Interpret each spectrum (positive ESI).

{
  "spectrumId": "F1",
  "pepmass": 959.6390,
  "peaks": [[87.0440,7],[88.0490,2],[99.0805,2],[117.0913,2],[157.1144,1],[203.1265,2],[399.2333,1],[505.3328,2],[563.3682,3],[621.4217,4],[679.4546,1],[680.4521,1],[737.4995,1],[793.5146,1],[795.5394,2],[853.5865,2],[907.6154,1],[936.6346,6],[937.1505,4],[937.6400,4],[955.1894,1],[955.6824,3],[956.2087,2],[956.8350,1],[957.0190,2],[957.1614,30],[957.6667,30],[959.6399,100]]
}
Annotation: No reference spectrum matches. Formula: undetermined. Low-mass fragments fit 117.0913 C6H13O2+, 99.0805 C6H11O+, 87.0440 C4H7O2+. Retention time: 9.9 min.

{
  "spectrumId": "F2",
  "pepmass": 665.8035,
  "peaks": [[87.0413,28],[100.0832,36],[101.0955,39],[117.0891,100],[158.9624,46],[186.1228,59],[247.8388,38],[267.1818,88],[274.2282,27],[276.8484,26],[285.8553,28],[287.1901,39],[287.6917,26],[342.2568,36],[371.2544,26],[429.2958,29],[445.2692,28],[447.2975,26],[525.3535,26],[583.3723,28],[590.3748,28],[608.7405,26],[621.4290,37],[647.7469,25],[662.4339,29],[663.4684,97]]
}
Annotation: Reads as inorganic or metal-containing ion. A better scan would help confirm this. Estimated probability 0.78. Retention time: 9.9 min.

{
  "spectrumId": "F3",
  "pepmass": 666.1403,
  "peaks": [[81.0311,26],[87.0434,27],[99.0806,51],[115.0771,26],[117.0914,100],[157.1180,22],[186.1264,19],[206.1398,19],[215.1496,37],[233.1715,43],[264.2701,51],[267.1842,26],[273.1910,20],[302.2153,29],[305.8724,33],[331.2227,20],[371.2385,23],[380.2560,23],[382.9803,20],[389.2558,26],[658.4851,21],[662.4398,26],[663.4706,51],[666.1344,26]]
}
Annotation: Reads as inorganic or metal-containing ion. A better scan would help confirm this. Estimated probability 0.78. Retention time: 9.9 min.

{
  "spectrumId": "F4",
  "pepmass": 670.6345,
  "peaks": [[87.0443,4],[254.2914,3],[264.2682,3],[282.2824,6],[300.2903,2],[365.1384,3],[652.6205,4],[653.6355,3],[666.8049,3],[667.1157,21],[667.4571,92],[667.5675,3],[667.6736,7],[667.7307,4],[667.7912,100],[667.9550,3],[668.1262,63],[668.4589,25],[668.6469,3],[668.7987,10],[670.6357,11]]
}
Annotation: Best ion formula, uncertain: C41H84NO5+. Some main peaks are unassigned, so the spectrum may be mixed. Retention time: 9.9 min.

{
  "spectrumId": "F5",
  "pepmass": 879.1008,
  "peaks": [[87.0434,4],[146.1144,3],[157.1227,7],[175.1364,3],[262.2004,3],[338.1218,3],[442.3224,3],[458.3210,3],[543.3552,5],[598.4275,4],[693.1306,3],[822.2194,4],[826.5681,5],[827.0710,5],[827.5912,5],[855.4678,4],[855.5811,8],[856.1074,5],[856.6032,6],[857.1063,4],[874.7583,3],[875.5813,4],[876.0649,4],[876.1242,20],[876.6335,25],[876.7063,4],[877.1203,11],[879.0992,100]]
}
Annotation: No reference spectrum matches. Formula: undetermined. Low-mass fragments fit 157.1227 C9H17O2+, 87.0434 C4H7O2+. Retention time: 10.0 min.

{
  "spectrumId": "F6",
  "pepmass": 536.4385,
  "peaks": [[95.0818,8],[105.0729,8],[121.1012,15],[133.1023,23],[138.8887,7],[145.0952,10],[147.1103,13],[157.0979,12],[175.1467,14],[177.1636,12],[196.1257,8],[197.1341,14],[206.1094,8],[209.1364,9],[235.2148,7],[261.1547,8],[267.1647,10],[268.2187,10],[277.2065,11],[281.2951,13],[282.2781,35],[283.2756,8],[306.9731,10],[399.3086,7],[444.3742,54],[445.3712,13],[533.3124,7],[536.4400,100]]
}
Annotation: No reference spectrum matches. Formula: undetermined. Low-mass fragments fit 121.1012 C9H13+. Retention time: 10.0 min.

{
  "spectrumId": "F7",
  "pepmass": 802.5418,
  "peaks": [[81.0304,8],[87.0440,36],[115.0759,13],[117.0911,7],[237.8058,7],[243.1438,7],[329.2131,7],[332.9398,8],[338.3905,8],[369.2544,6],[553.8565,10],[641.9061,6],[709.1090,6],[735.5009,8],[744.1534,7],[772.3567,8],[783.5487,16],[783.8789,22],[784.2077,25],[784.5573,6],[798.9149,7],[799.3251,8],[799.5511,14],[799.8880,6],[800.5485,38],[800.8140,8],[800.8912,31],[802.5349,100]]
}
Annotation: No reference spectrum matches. Formula: undetermined. Low-mass fragments fit 117.0911 C6H13O2+, 115.0759 C6H11O2+, 87.0440 C4H7O2+. Retention time: 10.0 min.

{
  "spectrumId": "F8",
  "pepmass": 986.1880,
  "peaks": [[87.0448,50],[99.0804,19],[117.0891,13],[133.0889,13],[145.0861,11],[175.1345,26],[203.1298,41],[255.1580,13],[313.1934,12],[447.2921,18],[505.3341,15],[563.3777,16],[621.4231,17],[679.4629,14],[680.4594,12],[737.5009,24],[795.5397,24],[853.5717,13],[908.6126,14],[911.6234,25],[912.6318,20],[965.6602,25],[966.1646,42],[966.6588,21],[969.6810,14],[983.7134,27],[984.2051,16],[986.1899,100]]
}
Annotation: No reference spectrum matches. Formula: undetermined. Low-mass fragments fit 145.0861 C7H13O3+, 99.0804 C6H11O+, 87.0448 C4H7O2+. Retention time: 10.0 min.

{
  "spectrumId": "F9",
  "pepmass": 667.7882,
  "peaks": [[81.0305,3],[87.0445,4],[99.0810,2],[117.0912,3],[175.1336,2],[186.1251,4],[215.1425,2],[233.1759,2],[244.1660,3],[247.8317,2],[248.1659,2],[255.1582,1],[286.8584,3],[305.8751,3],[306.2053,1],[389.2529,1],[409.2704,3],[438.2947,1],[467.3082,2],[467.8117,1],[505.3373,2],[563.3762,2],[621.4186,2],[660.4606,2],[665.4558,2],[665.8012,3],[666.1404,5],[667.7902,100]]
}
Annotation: Reads as inorganic or metal-containing ion. A better scan would help confirm this. Estimated probability 0.78. Retention time: 10.0 min.

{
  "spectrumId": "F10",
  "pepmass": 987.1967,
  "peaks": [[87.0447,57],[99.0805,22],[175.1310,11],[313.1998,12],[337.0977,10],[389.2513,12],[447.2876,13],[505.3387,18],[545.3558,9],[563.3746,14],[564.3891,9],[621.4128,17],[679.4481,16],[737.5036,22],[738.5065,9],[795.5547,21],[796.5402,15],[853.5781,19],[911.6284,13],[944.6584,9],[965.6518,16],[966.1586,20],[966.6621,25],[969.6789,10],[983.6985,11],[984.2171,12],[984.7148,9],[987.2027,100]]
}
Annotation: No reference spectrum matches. Formula: undetermined. Low-mass fragments fit 99.0805 C6H11O+, 87.0447 C4H7O2+. Retention time: 10.0 min.

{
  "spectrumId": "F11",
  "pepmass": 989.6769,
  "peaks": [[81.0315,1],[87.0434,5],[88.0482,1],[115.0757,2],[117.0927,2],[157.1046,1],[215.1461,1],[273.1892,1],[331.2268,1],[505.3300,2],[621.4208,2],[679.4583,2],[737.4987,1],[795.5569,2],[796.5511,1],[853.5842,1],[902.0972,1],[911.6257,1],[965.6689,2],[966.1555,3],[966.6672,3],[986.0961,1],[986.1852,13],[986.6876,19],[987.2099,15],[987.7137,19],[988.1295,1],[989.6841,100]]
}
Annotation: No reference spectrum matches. Formula: undetermined. Low-mass fragments fit 115.0757 C6H11O2+, 87.0434 C4H7O2+. Retention time: 10.0 min.

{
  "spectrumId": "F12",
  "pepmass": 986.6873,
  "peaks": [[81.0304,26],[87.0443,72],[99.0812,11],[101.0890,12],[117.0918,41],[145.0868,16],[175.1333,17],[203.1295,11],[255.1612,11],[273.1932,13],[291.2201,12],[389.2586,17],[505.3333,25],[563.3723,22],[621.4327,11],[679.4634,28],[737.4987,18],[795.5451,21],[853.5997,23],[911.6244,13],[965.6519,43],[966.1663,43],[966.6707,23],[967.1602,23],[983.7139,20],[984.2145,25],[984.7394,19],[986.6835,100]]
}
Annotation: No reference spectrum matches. Formula: undetermined. Low-mass fragments fit 99.0812 C6H11O+, 87.0443 C4H7O2+. Retention time: 10.0 min.

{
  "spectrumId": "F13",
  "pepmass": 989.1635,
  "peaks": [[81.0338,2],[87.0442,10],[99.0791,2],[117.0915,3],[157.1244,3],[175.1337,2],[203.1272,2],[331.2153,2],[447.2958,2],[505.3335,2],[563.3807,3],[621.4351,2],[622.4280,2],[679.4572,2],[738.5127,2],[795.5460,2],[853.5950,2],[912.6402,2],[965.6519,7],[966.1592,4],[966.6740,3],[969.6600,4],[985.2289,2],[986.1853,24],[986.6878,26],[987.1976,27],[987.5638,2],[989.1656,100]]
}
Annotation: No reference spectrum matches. Formula: undetermined. Low-mass fragments fit 117.0915 C6H13O2+, 87.0442 C4H7O2+, 81.0338 C5H5O+. Retention time: 10.1 min.

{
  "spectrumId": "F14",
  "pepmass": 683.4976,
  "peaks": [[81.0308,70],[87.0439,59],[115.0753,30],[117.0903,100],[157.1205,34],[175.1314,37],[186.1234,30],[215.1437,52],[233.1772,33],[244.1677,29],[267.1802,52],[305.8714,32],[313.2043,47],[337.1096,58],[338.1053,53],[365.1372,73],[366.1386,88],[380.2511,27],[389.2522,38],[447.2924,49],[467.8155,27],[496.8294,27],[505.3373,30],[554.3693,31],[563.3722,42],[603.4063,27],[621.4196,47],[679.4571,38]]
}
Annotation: Best ion formula, uncertain: C35H71O12+. Retention time: 10.2 min.

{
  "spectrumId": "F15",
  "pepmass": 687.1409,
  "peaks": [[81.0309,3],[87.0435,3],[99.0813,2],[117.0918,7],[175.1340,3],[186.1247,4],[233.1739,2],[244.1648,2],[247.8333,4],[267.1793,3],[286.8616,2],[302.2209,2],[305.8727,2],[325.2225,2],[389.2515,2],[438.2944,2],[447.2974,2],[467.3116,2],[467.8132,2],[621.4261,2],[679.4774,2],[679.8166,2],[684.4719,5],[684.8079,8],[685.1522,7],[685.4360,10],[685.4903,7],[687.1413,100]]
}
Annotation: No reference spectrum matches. Formula: undetermined. Low-mass fragments fit 117.0918 C6H13O2+, 87.0435 C4H7O2+. Retention time: 10.2 min.

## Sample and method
Source: Homo sapiens
MS platform: maXis
Preparation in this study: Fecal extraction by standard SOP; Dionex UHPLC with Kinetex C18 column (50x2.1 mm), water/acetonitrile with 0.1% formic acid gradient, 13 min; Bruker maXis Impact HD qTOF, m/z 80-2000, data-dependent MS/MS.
Material: feces
Title: Danone fermentation study
Keywords: fecal, fermentation, fermented foods
Repository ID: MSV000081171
